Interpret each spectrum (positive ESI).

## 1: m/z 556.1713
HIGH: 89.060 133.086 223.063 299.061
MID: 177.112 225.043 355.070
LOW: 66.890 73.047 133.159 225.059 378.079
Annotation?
Fragments with one fitting formula: 133.086 C6H13O3+, 89.060 C4H9O2+. Retention 5.4 min. CE 30.

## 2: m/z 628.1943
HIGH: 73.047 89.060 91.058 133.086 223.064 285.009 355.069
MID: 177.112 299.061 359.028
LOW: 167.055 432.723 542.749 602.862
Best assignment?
Reads as siloxane background ion. Retention 5.4 min. CE 30.

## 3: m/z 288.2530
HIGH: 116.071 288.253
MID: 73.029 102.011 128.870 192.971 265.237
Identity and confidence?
The ion is C16H34NO3+. Retention 5.4 min. CE 30.

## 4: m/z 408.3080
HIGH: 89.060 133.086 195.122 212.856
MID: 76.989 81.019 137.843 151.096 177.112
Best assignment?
Fragments with one fitting formula: 133.086 C6H13O3+, 89.060 C4H9O2+. The spectrum may be mixed. Retention 5.4 min. CE 30.

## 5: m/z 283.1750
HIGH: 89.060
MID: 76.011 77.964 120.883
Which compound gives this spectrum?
Best ion formula, uncertain: C12H27O7+. May be an in-source fragment. The spectrum may be mixed. Retention 5.4 min. CE 30.
Peak assignments: 89.060 C4H9O2+

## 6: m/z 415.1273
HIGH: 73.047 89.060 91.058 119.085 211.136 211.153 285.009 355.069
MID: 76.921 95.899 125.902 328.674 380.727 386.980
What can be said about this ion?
Reads as siloxane background ion. This scan alone may not settle the call. Retention 5.4 min. CE 30.

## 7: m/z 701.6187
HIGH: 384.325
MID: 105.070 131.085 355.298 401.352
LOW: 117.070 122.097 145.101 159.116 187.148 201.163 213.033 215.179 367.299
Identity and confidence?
Best ion formula, uncertain: C44H81N2O4+. Retention 5.4 min. CE 30.

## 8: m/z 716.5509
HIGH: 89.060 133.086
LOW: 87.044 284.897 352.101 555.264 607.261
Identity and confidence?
Likely formula C36H74O12 ([M+NH4]+, ion C36H78NO12+). Retention 5.4 min. CE 30.
Peak assignments: 133.086 C6H13O3+; 89.060 C4H9O2+; 87.044 C4H7O2+
Structure candidates for C36H74O12 [M+NH4]+, most likely first: CCCCCCCCCCCCCCOCCOCCOCCOCCOCCOCCOCCOCCOCCOCCOCCO, p=0.27; none of these, p=0.73

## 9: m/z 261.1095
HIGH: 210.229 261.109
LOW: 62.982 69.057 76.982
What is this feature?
The ion is C13H18NaO4+. Another ion of the same compound would help confirm this. Retention 5.4 min. CE 30.

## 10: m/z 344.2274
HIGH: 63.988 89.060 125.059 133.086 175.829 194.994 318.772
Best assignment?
Tentatively heptaethylene glycol, OCCOCCOCCOCCOCCOCCOCCO (C14H30O8, [M+NH4]+). Retention 5.4 min. CE 30.
Peak assignments: 133.086 C6H13O3+; 125.059 C7H9O2+; 89.060 C4H9O2+
Structure candidates for C14H30O8 [M+NH4]+, most likely first: heptaethylene glycol, OCCOCCOCCOCCOCCOCCOCCO, p=0.64; none of these, p=0.36

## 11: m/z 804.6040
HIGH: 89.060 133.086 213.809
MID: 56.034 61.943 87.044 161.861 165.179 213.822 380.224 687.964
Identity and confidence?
Fragments with one fitting formula: 133.086 C6H13O3+, 89.060 C4H9O2+, 87.044 C4H7O2+. Retention 5.4 min. CE 30.

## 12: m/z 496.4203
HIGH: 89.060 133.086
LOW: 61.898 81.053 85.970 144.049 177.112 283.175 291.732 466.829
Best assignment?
Likely formula C26H54O7 ([M+NH4]+, ion C26H58NO7+). Retention 5.4 min. CE 30.
Peak assignments: 283.175 C12H27O7+
Structure candidates for C26H54O7 [M+NH4]+, most likely first: 3,6,9,12,15,18-Hexaoxadotriacontan-1-ol, CCCCCCCCCCCCCCOCCOCCOCCOCCOCCOCCO, p=0.30; CCCCCCCCCCCCC(C)OCCOCCOCCOCCOCCOCCO (in silico), p=0.07; none of these, p=0.63

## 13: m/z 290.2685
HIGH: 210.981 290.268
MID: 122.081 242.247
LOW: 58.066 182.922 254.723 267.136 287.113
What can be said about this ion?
Best ion formula, uncertain: C16H36NO3+. Retention 5.4 min. CE 30.

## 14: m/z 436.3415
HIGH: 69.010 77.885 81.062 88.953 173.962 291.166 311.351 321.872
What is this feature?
Best ion formula, uncertain: C26H46NO4+. Some main peaks are unassigned, so the spectrum may be mixed. Retention 5.4 min. CE 30.

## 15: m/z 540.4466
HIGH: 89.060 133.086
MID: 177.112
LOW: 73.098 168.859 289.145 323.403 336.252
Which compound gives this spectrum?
Tentatively CCCCCCCCCCCCCCOCCOCCOCCOCCOCCOCCOCCO or a related isomer (C28H58O8, [M+NH4]+). Retention 5.4 min. CE 30.
Structure candidates for C28H58O8 [M+NH4]+, most likely first: CCCCCCCCCCCCCCOCCOCCOCCOCCOCCOCCOCCO, p=0.35; none of these, p=0.65

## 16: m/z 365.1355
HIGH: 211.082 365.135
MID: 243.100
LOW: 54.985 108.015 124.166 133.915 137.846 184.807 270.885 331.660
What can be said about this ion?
Best ion formula, uncertain: C20H22NaO5+. Another ion of the same compound would help confirm this. Retention 5.4 min. CE 30.

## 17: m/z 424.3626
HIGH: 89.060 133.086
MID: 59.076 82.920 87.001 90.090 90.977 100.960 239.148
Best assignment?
Best ion formula, uncertain: C22H50NO6+. This spectrum alone may not be enough to confirm it. Retention 5.4 min. CE 30.
Structure candidates for C22H46O6 [M+NH4]+, most likely first: Laureth-5, CCCCCCCCCCCCOCCOCCOCCOCCOCCO, p=0.18; CCCCCCCCCCC(C)OCCOCCOCCOCCOCCO, p=0.14; CCCCCCCCCC(CC)OCCOCCOCCOCCOCCO, p=0.07; none of these, p=0.61

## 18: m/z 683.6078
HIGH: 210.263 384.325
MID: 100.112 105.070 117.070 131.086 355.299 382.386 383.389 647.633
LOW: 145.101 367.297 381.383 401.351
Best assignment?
Neutral losses: HCl to 647.633. Fragments with one fitting formula: 145.101 C11H13+, 131.086 C10H11+, 117.070 C9H9+, 105.070 C8H9+, 100.112 C6H14N+. Retention 5.4 min. CE 30.

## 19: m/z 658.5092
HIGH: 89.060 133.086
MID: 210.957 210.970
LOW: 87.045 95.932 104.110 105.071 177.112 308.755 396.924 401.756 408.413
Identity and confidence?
Likely formula C33H68O11 ([M+NH4]+, ion C33H72NO11+). Retention 5.4 min. CE 30.
Peak assignments: 177.112 C8H17O4+; 133.086 C6H13O3+; 89.060 C4H9O2+; 87.045 C4H7O2+
Structure candidates for C33H68O11 [M+NH4]+, most likely first: C13-Alcohol-10-ethoxylate, CCCCCCCCCCCCCOCCOCCOCCOCCOCCOCCOCCOCCOCCOCCO, p=0.15; CCCCCCCCCCCC(C)OCCOCCOCCOCCOCCOCCOCCOCCOCCOCCO, p=0.15; CC(C)CCCCCCCCCCOCCOCCOCCOCCOCCOCCOCCOCCOCCOCCO, p=0.05; none of these, p=0.65

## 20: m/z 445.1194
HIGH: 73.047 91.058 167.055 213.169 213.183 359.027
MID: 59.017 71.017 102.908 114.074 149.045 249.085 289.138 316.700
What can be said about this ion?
Tentatively alacepril, CC(=O)SCC(C)C(=O)N1CCCC1C(=O)NC(Cc1ccccc1)C(=O)O or a related isomer (C20H26N2O5S, [M+K]+). Some main peaks are unassigned, so the spectrum may be mixed. Retention 5.4 min. CE 30.

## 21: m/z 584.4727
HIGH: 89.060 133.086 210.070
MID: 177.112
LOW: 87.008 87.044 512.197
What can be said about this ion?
Tentatively CCCCCCCCCCCCCCOCCOCCOCCOCCOCCOCCOCCOCCO or a related isomer (C30H62O9, [M+NH4]+). Class: Organooxygen compounds. Retention 5.4 min. CE 30.
Peak assignments: 177.112 C8H17O4+; 133.086 C6H13O3+; 89.060 C4H9O2+; 87.044 C4H7O2+; 87.008 C3H3O3+
Structure candidates for C30H62O9 [M+NH4]+, most likely first: CCCCCCCCCCCCCCOCCOCCOCCOCCOCCOCCOCCOCCO, p=0.44; none of these, p=0.56

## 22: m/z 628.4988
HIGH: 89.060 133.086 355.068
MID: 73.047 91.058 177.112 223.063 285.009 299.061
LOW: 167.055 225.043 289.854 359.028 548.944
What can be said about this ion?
Reads as siloxane background ion. The spectrum may be mixed. Retention 5.5 min. CE 30.

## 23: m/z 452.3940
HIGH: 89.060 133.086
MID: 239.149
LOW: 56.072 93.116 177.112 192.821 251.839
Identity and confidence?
Tentatively CCCCCCCCCCCCCCOCCOCCOCCOCCOCCO or a related isomer (C24H50O6, [M+NH4]+). Retention 5.5 min. CE 30.
Peak assignments: 239.149 C10H23O6+
Structure candidates for C24H50O6 [M+NH4]+, most likely first: CCCCCCCCCCCCCCOCCOCCOCCOCCOCCO, p=0.42; none of these, p=0.58

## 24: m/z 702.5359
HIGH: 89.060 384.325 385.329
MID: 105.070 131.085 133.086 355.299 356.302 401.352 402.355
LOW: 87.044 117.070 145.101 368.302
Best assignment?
Best ion formula, uncertain: C35H76NO12+. This spectrum alone may not be enough to confirm it. The spectrum may be mixed. Retention 5.5 min. CE 30.
Peak assignments: 355.299 C25H39O+; 145.101 C11H13+; 133.086 C6H13O3+; 131.085 C10H11+; 117.070 C9H9+; 105.070 C8H9+; 89.060 C4H9O2+; 87.044 C4H7O2+
Structure candidates for C35H72O12 [M+NH4]+, most likely first: CCCCCCCCCCCCCOCCOCCOCCOCCOCCOCCOCCOCCOCCOCCOCCO, p=0.24; CC(C)CCCCCCCCCCOCCOCCOCCOCCOCCOCCOCCOCCOCCOCCOCCO, p=0.04; none of these, p=0.72

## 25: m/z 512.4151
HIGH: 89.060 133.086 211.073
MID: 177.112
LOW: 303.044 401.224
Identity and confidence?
Tentatively Dodecylheptaglycol, CCCCCCCCCCCCOCCOCCOCCOCCOCCOCCOCCO or a related isomer (C26H54O8, [M+NH4]+). Class: Organooxygen compounds. Retention 5.5 min. CE 30.
Peak assignments: 177.112 C8H17O4+; 133.086 C6H13O3+; 89.060 C4H9O2+
Structure candidates for C26H54O8 [M+NH4]+, most likely first: Dodecylheptaglycol, CCCCCCCCCCCCOCCOCCOCCOCCOCCOCCOCCO, p=0.33; none of these, p=0.67

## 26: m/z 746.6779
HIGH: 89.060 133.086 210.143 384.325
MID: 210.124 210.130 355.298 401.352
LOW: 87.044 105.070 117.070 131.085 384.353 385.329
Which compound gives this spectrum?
Fragments with one fitting formula: 133.086 C6H13O3+, 131.085 C10H11+, 117.070 C9H9+, 105.070 C8H9+, 89.060 C4H9O2+, 87.044 C4H7O2+. Retention 5.5 min. CE 30.

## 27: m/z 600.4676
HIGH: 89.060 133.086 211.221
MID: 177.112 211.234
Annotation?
Tentatively Polidocanol, CCCCCCCCCCCCOCCOCCOCCOCCOCCOCCOCCOCCOCCO or a related isomer (C30H62O10, [M+NH4]+). Class: Organooxygen compounds. Retention 5.5 min. CE 30.
Peak assignments: 177.112 C8H17O4+; 133.086 C6H13O3+; 89.060 C4H9O2+
Structure candidates for C30H62O10 [M+NH4]+, most likely first: Polidocanol, CCCCCCCCCCCCOCCOCCOCCOCCOCCOCCOCCOCCOCCO, p=0.61; none of these, p=0.39

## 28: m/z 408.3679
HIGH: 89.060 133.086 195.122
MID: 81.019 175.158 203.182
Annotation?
Tentatively 2-[2-[2-(2-tetradecoxyethoxy)ethoxy]ethoxy]ethanol, CCCCCCCCCCCCCCOCCOCCOCCOCCO or a related isomer (C22H46O5, [M+NH4]+). Retention 5.5 min. CE 30.
Peak assignments: 195.122 C8H19O5+; 81.019 CH5O4+
Structure candidates for C22H46O5 [M+NH4]+, most likely first: 2-[2-[2-(2-tetradecoxyethoxy)ethoxy]ethoxy]ethanol, CCCCCCCCCCCCCCOCCOCCOCCOCCO, p=0.37; none of these, p=0.63

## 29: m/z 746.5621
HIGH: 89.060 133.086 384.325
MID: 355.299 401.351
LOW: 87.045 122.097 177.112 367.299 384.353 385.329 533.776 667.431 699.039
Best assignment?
Best ion formula, uncertain: C37H80NO13+. This spectrum alone may not be enough to confirm it. The spectrum may be mixed. Retention 5.5 min. CE 30.
Peak assignments: 367.299 C26H39O+; 355.299 C25H39O+; 177.112 C8H17O4+; 133.086 C6H13O3+; 89.060 C4H9O2+; 87.045 C4H7O2+

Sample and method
MS platform: Thermo Q Exactive HF-X Orbitrap
Study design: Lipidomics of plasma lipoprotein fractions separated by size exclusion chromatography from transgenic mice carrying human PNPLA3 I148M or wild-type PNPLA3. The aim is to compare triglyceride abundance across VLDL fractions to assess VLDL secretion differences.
This injection: method: reversed phase C30, polarity switching; run type: pooled QC; sample source: Plasma VLDL Fraction; sec fraction: QC Pool; chromatography: Reversed phase; Thermo Accucore C30 (150 x 2.1 mm, 2.6 µm)
Project: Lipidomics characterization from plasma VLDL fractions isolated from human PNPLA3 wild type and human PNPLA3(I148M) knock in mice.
